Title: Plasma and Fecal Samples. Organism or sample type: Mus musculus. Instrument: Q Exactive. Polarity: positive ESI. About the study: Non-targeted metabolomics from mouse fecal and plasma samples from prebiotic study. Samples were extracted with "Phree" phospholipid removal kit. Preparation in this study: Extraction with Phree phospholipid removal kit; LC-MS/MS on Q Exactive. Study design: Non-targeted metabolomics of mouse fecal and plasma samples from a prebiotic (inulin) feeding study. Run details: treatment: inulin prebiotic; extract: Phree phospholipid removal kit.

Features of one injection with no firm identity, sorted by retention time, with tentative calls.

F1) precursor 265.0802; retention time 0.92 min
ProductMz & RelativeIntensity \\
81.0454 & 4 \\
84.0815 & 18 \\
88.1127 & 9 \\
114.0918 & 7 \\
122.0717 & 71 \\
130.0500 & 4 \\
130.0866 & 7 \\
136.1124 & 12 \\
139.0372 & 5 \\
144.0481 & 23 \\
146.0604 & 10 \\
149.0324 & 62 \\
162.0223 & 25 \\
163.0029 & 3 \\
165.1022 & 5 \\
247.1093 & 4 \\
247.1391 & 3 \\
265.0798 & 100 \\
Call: Composition C10H14N2NaO5+; not identified further.

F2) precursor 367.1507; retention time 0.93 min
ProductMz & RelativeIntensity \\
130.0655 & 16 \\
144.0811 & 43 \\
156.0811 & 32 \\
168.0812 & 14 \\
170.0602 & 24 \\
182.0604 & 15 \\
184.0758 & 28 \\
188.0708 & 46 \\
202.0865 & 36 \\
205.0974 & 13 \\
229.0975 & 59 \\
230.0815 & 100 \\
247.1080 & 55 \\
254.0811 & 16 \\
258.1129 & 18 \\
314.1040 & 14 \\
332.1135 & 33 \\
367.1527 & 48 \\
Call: [M+H]+ of C17H22N2O7; probably 1-beta-D-Glucopyranosyl-L-tryptophan, NC(Cc1cn(C2OC(CO)C(O)C(O)C2O)c2ccccc12)C(=O)O or a near isomer.
Annotated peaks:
  367.1527: precursor
  332.1135: C17H18NO6+
  314.1040: C17H16NO5+
  258.1129: C15H16NO3+
  254.0811: C15H12NO3+
  247.1080: C13H15N2O3+
  230.0815: C13H12NO3+
  229.0975: C13H13N2O2+
  205.0974: C11H13N2O2+
  202.0865: C12H12NO2+
  188.0708: C11H10NO2+
  184.0758: C12H10NO+
  182.0604: C12H8NO+
  170.0602: C11H8NO+
  168.0812: C12H10N+
  156.0811: C11H10N+
  144.0811: C10H10N+
  130.0655: C9H8N+
Possible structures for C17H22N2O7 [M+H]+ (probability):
  Tryptophan 2-C-mannoside, NC(Cc1c(C2OC(CO)C(O)C(O)C2O)[nH]c2ccccc12)C(=O)O, p=30%
  O=C(O)C1Cc2c([nH]c3ccccc23)C(C(O)C(O)C(O)C(O)CO)N1, p=12%
  1-beta-D-Glucopyranosyl-L-tryptophan, NC(Cc1cn(C2OC(CO)C(O)C(O)C2O)c2ccccc12)C(=O)O, p=10%
  not listed, p=48%

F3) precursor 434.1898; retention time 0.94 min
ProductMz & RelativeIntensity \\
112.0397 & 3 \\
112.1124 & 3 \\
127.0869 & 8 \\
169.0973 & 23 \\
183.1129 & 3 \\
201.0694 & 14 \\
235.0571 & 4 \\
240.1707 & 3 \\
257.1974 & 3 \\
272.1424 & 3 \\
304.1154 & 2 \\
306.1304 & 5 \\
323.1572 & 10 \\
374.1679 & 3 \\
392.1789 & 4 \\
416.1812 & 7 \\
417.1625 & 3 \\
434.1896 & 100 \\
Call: Ion C17H32N5O4S2+, likely [M+H]+ of C17H31N5O4S2; structure open. Class: Carboxylic acids and derivatives.
Annotated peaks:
  434.1896: precursor
  417.1625: C17H29N4O4S2+
  416.1812: C17H30N5O3S2+
  392.1789: C15H30N5O3S2+
  374.1679: C15H28N5O2S2+
  323.1572: C12H27N4O2S2+
  306.1304: C12H24N3O2S2+
  304.1154: C12H22N3O2S2+
  272.1424: C12H22N3O2S+
  257.1974: C12H25N4O2+
  240.1707: C12H22N3O2+
  183.1129: C9H15N2O2+
  169.0973: C8H13N2O2+
  127.0869: C6H11N2O+
  112.1124: C7H14N+
  112.0397: C5H6NO2+

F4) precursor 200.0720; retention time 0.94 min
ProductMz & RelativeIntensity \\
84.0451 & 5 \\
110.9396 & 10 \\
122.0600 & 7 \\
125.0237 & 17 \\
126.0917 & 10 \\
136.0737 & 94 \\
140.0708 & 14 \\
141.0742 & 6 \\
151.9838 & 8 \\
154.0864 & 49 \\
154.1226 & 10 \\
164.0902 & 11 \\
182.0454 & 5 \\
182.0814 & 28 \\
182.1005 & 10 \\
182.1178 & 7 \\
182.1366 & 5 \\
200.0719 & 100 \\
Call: Low-mass fragments fit 126.0917 C7H12NO+. No formula scored well. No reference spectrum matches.

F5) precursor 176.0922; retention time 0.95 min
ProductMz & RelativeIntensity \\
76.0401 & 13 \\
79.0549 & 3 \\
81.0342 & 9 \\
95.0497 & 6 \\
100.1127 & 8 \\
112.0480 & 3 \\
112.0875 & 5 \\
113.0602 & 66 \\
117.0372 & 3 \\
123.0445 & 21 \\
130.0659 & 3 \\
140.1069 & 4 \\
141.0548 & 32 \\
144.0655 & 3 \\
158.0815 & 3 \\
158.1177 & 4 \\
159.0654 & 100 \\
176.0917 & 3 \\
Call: Ion C7H14NO4+, likely [M+NH4]+ of C7H10O4; structure open.
Annotated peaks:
  176.0917: precursor
  159.0654: C7H11O4+
  141.0548: C7H9O3+
  123.0445: C7H7O2+
  113.0602: C6H9O2+
  95.0497: C6H7O+
  81.0342: C5H5O+

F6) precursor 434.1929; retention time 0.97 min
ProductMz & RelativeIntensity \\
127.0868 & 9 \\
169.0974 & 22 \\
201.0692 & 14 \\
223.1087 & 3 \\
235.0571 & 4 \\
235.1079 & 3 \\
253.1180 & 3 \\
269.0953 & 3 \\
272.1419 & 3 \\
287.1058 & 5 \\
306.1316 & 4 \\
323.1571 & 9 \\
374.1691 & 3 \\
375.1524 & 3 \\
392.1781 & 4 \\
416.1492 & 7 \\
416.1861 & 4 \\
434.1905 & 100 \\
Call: Precursor loses C6H10O5 to 272.1419. Low-mass fragments fit 127.0868 C6H11N2O+. No formula scored well. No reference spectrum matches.

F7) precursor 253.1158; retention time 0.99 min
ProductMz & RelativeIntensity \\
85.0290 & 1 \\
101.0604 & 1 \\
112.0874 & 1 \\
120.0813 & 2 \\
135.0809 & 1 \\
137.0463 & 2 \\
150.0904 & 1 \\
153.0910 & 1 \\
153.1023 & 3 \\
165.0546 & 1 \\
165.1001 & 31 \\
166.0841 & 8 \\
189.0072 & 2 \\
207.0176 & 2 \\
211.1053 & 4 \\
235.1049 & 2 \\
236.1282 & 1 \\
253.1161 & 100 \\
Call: Tentatively N,N'-Diacetyl-lysine, CC(=O)NCCCCC(NC(C)=O)C(=O)O (C10H18N2O4, [M+Na]+). Class: Carboxylic acids and derivatives.
Annotated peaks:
  253.1161: precursor
  235.1049: C10H16N2NaO3+
  211.1053: C8H16N2NaO3+
  166.0841: C7H13NNaO2+
  165.1001: C7H14N2NaO+
  153.1023: C8H13N2O+
  120.0813: C8H10N+
  101.0604: C5H9O2+
Possible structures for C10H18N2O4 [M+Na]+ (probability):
  N,N'-Diacetyl-lysine, CC(=O)NCCCCC(NC(C)=O)C(=O)O, p=68%
  not listed, p=32%

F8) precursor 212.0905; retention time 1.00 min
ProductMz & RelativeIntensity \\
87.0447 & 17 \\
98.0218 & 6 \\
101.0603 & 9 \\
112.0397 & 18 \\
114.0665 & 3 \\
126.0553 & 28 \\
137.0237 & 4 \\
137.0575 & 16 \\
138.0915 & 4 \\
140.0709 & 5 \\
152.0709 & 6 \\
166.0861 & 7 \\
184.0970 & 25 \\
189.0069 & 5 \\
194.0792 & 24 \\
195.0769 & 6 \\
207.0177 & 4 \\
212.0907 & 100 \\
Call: Precursor loses H2O to 194.0792, CO to 184.0970, CH2O2 to 166.0861, C2H5NO2 to 137.0575. Low-mass fragments fit 152.0709 C8H10NO2+, 140.0709 C7H10NO2+, 126.0553 C6H8NO2+, 112.0397 C5H6NO2+, 101.0603 C5H9O2+, 87.0447 C4H7O2+. No formula scored well. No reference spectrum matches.

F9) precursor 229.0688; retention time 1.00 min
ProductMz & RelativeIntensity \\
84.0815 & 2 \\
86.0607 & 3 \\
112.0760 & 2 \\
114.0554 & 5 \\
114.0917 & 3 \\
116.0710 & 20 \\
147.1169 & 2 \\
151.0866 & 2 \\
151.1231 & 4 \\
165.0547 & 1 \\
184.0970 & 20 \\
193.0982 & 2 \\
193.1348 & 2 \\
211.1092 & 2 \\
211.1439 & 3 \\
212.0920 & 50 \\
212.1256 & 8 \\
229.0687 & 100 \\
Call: Low-mass fragments fit 86.0607 C4H8NO+. No formula scored well. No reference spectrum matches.

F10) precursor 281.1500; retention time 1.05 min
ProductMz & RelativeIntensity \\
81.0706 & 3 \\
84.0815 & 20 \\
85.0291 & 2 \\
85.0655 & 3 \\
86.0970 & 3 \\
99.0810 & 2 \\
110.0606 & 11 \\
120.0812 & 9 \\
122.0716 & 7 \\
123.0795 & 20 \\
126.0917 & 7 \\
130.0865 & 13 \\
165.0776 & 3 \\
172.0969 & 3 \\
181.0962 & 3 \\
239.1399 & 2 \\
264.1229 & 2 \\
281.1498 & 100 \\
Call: Tentative composition C14H21N2O4+.
Annotated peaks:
  281.1498: precursor
  264.1229: C14H18NO4+
  239.1399: C12H19N2O3+
  172.0969: C8H14NO3+
  130.0865: C6H12NO2+
  126.0917: C7H12NO+
  120.0812: C8H10N+
  110.0606: C6H8NO+
  99.0810: C6H11O+
  86.0970: C5H12N+
  85.0655: C5H9O+
  85.0291: C4H5O2+
  84.0815: C5H10N+
  81.0706: C6H9+

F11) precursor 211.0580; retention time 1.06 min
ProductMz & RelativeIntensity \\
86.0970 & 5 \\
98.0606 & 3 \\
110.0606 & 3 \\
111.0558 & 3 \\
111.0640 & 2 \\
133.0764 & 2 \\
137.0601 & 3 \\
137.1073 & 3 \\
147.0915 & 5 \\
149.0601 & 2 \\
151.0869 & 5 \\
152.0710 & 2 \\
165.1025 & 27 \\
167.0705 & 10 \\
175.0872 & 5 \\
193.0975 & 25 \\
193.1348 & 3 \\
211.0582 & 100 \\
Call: No formula scored well. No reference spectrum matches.

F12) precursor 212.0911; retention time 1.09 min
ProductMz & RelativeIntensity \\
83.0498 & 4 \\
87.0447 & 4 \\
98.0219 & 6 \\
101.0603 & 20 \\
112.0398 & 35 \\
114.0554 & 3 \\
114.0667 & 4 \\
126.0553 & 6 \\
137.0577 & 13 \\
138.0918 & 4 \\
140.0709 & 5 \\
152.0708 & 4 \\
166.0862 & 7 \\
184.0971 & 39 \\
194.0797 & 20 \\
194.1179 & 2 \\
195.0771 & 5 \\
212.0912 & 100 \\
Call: Ion C10H14NO4+, likely [M+H]+ of C10H13NO4; structure open. This scan alone may not settle the call.
Annotated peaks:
  212.0912: precursor
  184.0971: C9H14NO3+
  166.0862: C9H12NO2+
  152.0708: C8H10NO2+
  140.0709: C7H10NO2+
  138.0918: C8H12NO+
  126.0553: C6H8NO2+
  114.0554: C5H8NO2+
  112.0398: C5H6NO2+
  101.0603: C5H9O2+
  87.0447: C4H7O2+
  83.0498: C5H7O+

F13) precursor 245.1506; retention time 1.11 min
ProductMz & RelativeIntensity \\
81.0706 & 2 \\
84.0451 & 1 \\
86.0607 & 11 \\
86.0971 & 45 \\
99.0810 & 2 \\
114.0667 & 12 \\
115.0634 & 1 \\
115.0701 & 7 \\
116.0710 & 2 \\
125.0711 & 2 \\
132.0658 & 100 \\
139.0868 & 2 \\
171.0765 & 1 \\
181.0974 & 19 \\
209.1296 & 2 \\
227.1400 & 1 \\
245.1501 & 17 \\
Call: [M+H]+ of C11H20N2O4; a weak lead is CC(C)CC(N)C(=O)N1CC(O)CC1C(=O)O or something close to it. Class: Carboxylic acids and derivatives.
Annotated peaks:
  245.1501: precursor
  181.0974: C9H13N2O2+
  132.0658: C5H10NO3+
  86.0971: C5H12N+
  86.0607: C4H8NO+
Possible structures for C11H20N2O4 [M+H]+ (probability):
  CC(C)CC(N)C(=O)N1CC(O)CC1C(=O)O, p=68%
  isoleucyl-hydroxyproline, CCC(C)C(N)C(=O)N1CC(O)CC1C(=O)O, p=13%
  not listed, p=19%

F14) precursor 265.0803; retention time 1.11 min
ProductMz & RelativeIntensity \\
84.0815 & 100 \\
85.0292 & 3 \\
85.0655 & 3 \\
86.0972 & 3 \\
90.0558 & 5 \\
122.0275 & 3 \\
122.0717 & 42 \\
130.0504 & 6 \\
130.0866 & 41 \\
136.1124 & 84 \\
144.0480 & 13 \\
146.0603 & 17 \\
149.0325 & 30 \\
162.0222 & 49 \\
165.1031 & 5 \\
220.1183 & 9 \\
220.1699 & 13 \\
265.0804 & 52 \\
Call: Tentatively Thymidine, Cc1cn(C2CC(O)C(CO)O2)c(=O)[nH]c1=O (C10H14N2O5, [M+Na]+). This scan alone may not settle the call.
Annotated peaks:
  265.0804: precursor
  149.0325: C5H6N2NaO2+
  146.0603: C9H8NO+
  130.0866: C6H12NO2+
  130.0504: C5H8NO3+
  90.0558: C3H8NO2+
  84.0815: C5H10N+
Possible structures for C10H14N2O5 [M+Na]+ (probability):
  Thymidine, Cc1cn(C2CC(O)C(CO)O2)c(=O)[nH]c1=O, p=57%
  Cc1cn(C2OCC(O)C2CO)c(=O)nc1O, p=4%
  not listed, p=39%

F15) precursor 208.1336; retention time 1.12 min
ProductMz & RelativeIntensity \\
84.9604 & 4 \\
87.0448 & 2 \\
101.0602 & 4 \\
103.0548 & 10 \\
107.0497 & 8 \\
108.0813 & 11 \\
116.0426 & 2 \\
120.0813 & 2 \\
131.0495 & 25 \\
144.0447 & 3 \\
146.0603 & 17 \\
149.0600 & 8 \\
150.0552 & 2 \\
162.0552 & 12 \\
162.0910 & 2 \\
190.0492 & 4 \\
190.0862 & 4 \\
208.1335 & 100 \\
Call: Tentative composition C12H18NO2+.
Annotated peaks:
  208.1335: precursor
  162.0910: C10H12NO+
  150.0552: C8H8NO2+
  149.0600: C9H9O2+
  146.0603: C9H8NO+
  131.0495: C9H7O+
  120.0813: C8H10N+
  108.0813: C7H10N+
  107.0497: C7H7O+
  103.0548: C8H7+
  101.0602: C5H9O2+
  87.0448: C4H7O2+

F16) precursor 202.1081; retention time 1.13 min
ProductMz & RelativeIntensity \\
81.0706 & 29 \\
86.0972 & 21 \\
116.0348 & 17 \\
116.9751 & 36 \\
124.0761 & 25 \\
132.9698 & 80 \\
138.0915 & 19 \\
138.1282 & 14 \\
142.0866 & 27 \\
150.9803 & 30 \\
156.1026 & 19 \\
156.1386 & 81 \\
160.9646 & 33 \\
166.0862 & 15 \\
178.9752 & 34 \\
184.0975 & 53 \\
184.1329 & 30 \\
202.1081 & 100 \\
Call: Ion C9H16NO4+, likely [M+H]+ of C9H15NO4; structure open.

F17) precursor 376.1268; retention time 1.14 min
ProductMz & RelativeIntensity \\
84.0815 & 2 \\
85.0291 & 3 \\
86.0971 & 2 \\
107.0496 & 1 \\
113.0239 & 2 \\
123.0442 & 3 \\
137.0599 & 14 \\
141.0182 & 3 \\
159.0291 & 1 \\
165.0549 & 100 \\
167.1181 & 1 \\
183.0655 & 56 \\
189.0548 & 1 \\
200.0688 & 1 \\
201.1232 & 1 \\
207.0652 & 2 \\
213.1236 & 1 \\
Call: Formula candidates: C19H19N3NaO4+ (100% of fragment height). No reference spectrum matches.

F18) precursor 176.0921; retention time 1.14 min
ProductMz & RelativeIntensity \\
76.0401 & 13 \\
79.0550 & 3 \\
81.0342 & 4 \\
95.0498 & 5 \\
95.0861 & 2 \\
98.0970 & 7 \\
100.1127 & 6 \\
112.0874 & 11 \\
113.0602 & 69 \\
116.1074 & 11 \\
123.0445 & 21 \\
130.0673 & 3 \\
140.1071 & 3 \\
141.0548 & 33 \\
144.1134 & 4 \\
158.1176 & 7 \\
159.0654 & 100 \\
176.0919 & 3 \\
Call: Ion C7H14NO4+, likely [M+NH4]+ of C7H10O4; structure open.
Annotated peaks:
  176.0919: precursor
  159.0654: C7H11O4+
  141.0548: C7H9O3+
  123.0445: C7H7O2+
  113.0602: C6H9O2+
  95.0498: C6H7O+
  81.0342: C5H5O+

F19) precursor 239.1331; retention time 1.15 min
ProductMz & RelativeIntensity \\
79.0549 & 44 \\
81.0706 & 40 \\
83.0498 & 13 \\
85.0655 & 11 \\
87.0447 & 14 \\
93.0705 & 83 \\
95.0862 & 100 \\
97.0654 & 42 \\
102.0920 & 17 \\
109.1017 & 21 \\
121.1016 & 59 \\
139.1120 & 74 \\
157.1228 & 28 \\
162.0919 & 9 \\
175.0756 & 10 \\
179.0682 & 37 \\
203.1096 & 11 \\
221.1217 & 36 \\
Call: Low-mass fragments fit 121.1016 C9H13+, 109.1017 C8H13+, 95.0862 C7H11+, 93.0705 C7H9+, 81.0706 C6H9+, 79.0549 C6H7+. No formula scored well. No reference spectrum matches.

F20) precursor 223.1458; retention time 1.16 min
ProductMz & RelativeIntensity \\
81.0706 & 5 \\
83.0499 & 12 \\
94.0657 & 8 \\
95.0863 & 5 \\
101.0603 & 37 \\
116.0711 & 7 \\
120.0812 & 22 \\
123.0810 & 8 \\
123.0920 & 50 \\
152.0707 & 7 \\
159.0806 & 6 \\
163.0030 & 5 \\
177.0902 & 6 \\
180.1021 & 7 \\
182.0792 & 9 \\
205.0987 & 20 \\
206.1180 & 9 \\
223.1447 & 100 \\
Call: Low-mass fragments fit 123.0920 C7H11N2+, 123.0810 C8H11O+, 120.0812 C8H10N+, 116.0711 C5H10NO2+, 101.0603 C5H9O2+, 95.0863 C7H11+, 94.0657 C6H8N+, 83.0499 C5H7O+, 81.0706 C6H9+. Often a marker: 120.0812 (phenylalanine immonium); isomers are possible. No formula scored well. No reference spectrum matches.

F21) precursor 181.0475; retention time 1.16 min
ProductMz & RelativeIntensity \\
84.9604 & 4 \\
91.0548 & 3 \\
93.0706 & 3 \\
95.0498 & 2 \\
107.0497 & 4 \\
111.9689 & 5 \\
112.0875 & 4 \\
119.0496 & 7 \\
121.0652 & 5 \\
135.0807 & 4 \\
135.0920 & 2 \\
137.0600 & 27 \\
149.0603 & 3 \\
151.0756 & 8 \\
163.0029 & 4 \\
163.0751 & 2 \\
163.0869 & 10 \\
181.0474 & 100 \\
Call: Composition C7H10NaO4+; not identified further. This ion alone may not settle the call.

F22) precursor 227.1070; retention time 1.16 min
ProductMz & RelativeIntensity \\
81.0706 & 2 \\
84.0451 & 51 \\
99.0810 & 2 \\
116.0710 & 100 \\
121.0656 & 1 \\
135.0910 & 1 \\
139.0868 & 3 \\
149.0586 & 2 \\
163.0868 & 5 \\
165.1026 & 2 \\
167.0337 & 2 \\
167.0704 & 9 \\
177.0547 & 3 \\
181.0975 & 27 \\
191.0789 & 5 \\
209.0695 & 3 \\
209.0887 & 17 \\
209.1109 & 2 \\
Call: No formula scored well. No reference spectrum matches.

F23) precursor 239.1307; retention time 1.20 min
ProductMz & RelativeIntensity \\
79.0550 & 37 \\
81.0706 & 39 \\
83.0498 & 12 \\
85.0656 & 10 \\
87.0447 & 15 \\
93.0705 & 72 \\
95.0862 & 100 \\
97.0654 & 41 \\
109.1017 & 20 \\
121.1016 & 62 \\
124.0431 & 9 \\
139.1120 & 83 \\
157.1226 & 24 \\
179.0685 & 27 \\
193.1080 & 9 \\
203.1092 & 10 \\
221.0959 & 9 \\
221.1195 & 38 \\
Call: Precursor loses H2O to 221.1195. Low-mass fragments fit 121.1016 C9H13+, 109.1017 C8H13+, 95.0862 C7H11+, 93.0705 C7H9+, 81.0706 C6H9+, 79.0550 C6H7+. Formula candidates: C10H23O4S+ (74% of fragment height). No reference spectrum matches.

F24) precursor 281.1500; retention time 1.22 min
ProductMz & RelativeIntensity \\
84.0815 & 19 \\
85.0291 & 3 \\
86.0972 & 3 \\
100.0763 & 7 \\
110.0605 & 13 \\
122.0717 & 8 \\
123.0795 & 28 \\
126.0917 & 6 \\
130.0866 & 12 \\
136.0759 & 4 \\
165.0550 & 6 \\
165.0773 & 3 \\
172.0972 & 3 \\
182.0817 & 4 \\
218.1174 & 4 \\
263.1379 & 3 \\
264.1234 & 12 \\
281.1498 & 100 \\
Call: Ion C14H21N2O4+, likely [M+H]+ of C14H20N2O4; structure open.
Annotated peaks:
  281.1498: precursor
  264.1234: C14H18NO4+
  218.1174: C13H16NO2+
  182.0817: C9H12NO3+
  172.0972: C8H14NO3+
  165.0550: C9H9O3+
  136.0759: C8H10NO+
  130.0866: C6H12NO2+
  126.0917: C7H12NO+
  110.0605: C6H8NO+
  100.0763: C5H10NO+
  86.0972: C5H12N+
  85.0291: C4H5O2+
  84.0815: C5H10N+
Possible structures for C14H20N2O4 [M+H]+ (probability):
  CC(=O)NC(CCCCNc1ccc(O)cc1)C(=O)O (in silico), p=13%
  2-(5-aminopentanoylamino)-3-(4-hydroxyphenyl)propanoic acid, NCCCCC(=O)NC(Cc1ccc(O)cc1)C(=O)O, p=7%
  not listed, p=80%

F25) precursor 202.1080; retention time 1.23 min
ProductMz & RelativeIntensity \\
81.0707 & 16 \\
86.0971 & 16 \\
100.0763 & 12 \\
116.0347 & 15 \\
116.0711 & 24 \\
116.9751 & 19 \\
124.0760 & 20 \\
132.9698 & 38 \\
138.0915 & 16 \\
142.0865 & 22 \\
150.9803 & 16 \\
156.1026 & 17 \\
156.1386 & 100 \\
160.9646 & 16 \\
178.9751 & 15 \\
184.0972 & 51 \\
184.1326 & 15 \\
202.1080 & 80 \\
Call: Ion C9H16NO4+, likely [M+H]+ of C9H15NO4; structure open.
Annotated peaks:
  202.1080: precursor
  184.0972: C9H14NO3+
  156.1026: C8H14NO2+
  142.0865: C7H12NO2+
  138.0915: C8H12NO+
  124.0760: C7H10NO+
  116.0711: C5H10NO2+
  116.0347: C4H6NO3+
  100.0763: C5H10NO+
  86.0971: C5H12N+
  81.0707: C6H9+
